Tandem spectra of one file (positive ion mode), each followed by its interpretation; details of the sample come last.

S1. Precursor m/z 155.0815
w [up to 15%]: 58.0656 [C3H8N+ (loss of C4H3NO2)] 71.0686 72.9374 82.0653 [C5H8N+ (loss of C2H3NO2)] 84.0808 [C5H10N+ (loss of C2HNO2)] 85.0395 90.9478 98.0600 [C5H8NO+ (loss of C2H3NO)] 98.0965 99.0918 [C5H11N2+ (loss of C2O2)] 110.0714 113.9638 131.9743 136.0761 | m [15 to 50%]: 70.0655 [C4H8N+ (loss of C3H3NO2)] 127.0866 [C6H11N2O+ (loss of CO)] | s [over 50%]: 155.0816 [precursor]
What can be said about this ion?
[M+H]+ of C7H10N2O2; probably Cyclo-prolylglycine, O=C1NCC(=O)N2CCCC12 or a near isomer. Class: Carboxylic acids and derivatives. Confidence 0.88. Elutes at 26 s.
Ranked candidates for C7H10N2O2 [M+H]+: Cyclo-prolylglycine, O=C1NCC(=O)N2CCCC12, p=88% | other, p=12%

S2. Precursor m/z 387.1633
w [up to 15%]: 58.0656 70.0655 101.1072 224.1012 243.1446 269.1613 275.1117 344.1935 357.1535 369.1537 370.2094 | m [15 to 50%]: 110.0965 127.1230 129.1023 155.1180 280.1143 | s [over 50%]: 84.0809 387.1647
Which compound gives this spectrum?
Neutral losses: H2O to 369.1537. Small ions: 155.1180 C8H15N2O+, 129.1023 C6H13N2O+, 127.1230 C7H15N2+, 110.0965 C7H12N+, 101.1072 C5H13N2+, 84.0809 C5H10N+, 70.0655 C4H8N+, 58.0656 C3H8N+. Elutes at 28 s.

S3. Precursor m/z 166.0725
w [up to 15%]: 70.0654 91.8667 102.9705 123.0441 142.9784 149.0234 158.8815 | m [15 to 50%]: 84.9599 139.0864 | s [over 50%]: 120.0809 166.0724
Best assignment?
Ion formula probably C6H8N5O+. This spectrum alone may not be enough to confirm it. Some main peaks are unassigned, so the spectrum may be mixed. Elutes at 52 s.

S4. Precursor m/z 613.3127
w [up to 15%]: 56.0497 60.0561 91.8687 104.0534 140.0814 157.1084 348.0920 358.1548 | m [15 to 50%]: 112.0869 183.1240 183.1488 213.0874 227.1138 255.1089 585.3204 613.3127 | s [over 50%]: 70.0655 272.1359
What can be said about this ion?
Small ions: 157.1084 C6H13N4O+, 112.0869 C5H10N3+, 70.0655 C4H8N+, 56.0497 C3H6N+. Elutes at 124 s.

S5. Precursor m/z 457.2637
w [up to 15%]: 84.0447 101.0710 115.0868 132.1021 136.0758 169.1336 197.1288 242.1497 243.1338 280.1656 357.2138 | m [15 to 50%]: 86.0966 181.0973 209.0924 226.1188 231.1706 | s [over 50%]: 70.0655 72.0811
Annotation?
Small ions: 169.1336 C9H17N2O+, 136.0758 C8H10NO+, 132.1021 C6H14NO2+, 115.0868 C5H11N2O+, 101.0710 C4H9N2O+, 86.0966 C5H12N+, 84.0447 C4H6NO+, 72.0811 C4H10N+, 70.0655 C4H8N+. Elutes at 159 s.

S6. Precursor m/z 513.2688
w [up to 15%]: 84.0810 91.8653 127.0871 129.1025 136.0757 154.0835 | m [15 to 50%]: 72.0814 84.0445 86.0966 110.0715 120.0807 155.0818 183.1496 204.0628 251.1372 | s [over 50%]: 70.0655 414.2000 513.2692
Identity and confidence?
Small ions: 155.0818 C7H11N2O2+, 136.0757 C8H10NO+, 129.1025 C6H13N2O+, 127.0871 C6H11N2O+, 120.0807 C8H10N+, 110.0715 C5H8N3+, 86.0966 C5H12N+, 84.0810 C5H10N+, 84.0445 C4H6NO+, 70.0655 C4H8N+. Elutes at 178 s.

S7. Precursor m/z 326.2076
w [up to 15%]: 86.0965 [C5H12N+] 98.0601 [C5H8NO+] 126.0552 [C6H8NO2+] 167.1173 229.1777 230.1583 | m [15 to 50%]: 326.2073 [precursor] | s [over 50%]: 70.0655 [C4H8N+] 229.1550 [C11H21N2O3+ (loss of C5H7NO)]
What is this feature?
[M+H]+ of C16H27N3O4; a weak lead is Pro-Pro-Ile, CCC(C)C(NC(=O)C1CCCN1C(=O)C1CCCN1)C(=O)O or something close to it. Class: Polypeptides. Confidence 0.52. Elutes at 200 s.
Ranked candidates for C16H27N3O4 [M+H]+: Pro-Pro-Ile, CCC(C)C(NC(=O)C1CCCN1C(=O)C1CCCN1)C(=O)O, p=5% | Pro-Pro-Leu, CC(C)CC(NC(=O)C1CCCN1C(=O)C1CCCN1)C(=O)O, p=5% | other, p=90%

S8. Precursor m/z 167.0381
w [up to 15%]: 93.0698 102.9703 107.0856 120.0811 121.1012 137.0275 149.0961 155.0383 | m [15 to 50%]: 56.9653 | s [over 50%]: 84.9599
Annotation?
Reads as calcium adduct ion (CaC7H11O2+). Confidence 0.51. Elutes at 302 s.

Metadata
Organism or sample type: Pseudomonas psychrophila
Mass spectrometer: Q Exactive
Preparation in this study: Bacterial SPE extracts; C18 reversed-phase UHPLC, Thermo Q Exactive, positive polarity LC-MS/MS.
Method: C18 RP, positive, Q Exactive
Data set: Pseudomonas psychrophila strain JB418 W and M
Keywords: bacteria, cheese culture
